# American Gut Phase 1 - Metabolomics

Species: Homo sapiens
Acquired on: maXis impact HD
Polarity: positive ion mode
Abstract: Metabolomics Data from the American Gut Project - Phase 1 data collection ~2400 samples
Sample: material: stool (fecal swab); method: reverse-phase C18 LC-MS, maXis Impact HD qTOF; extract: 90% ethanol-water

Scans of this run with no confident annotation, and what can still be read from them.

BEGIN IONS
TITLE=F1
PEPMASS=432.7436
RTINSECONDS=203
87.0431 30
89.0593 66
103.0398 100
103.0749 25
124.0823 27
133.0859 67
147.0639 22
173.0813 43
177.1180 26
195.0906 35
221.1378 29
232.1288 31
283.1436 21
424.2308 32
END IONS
By mass alone: 133.0859 C6H13O3+, 89.0593 C4H9O2+, 87.0431 C4H7O2+. Commonly read as 133.0859 (polyethylene glycol unit), 89.0593 (polyethylene glycol unit), though other structures fit.

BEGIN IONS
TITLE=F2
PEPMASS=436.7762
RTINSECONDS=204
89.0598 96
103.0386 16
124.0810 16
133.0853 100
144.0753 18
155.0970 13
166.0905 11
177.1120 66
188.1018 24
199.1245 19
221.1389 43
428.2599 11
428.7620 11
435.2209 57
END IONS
By mass alone: 103.0386 C4H7O3+, 89.0598 C4H9O2+. Commonly read as 89.0598 (polyethylene glycol unit), though other structures fit.

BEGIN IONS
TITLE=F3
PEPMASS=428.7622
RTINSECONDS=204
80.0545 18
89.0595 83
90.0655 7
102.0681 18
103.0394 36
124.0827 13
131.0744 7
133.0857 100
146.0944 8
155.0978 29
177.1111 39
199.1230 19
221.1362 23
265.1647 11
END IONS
By mass alone: 103.0394 C4H7O3+, 89.0595 C4H9O2+. Commonly read as 89.0595 (polyethylene glycol unit), though other structures fit.

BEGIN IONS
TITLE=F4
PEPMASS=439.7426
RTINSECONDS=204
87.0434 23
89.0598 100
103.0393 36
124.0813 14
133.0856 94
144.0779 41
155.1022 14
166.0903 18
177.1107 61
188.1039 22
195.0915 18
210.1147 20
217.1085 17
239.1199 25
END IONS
By mass alone: 103.0393 C4H7O3+, 89.0598 C4H9O2+, 87.0434 C4H7O2+. Commonly read as 89.0598 (polyethylene glycol unit), though other structures fit.

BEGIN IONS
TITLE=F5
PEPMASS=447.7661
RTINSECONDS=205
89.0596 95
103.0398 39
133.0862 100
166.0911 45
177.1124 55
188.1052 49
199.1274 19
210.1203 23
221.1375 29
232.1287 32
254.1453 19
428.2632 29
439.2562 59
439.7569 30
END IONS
By mass alone: 133.0862 C6H13O3+, 89.0596 C4H9O2+. Commonly read as 133.0862 (polyethylene glycol unit), 89.0596 (polyethylene glycol unit), though other structures fit.

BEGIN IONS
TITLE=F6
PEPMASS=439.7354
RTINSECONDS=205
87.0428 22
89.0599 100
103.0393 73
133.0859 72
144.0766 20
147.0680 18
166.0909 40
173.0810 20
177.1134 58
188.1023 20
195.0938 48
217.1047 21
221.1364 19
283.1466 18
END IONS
By mass alone: 133.0859 C6H13O3+, 103.0393 C4H7O3+, 89.0599 C4H9O2+. Commonly read as 133.0859 (polyethylene glycol unit), 89.0599 (polyethylene glycol unit), though other structures fit.

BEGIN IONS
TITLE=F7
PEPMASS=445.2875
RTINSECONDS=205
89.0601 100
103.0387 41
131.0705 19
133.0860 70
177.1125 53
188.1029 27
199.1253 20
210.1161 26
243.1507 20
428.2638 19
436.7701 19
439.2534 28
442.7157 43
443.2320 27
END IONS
By mass alone: 133.0860 C6H13O3+, 131.0705 C6H11O3+, 103.0387 C4H7O3+, 89.0601 C4H9O2+. Commonly read as 133.0860 (polyethylene glycol unit), 89.0601 (polyethylene glycol unit), though other structures fit.

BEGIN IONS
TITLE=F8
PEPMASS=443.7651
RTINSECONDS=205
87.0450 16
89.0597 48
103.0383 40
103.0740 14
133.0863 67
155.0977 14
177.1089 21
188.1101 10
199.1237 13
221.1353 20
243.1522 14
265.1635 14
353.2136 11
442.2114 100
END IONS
By mass alone: 133.0863 C6H13O3+, 103.0383 C4H7O3+, 89.0597 C4H9O2+. Commonly read as 133.0863 (polyethylene glycol unit), 89.0597 (polyethylene glycol unit), though other structures fit.
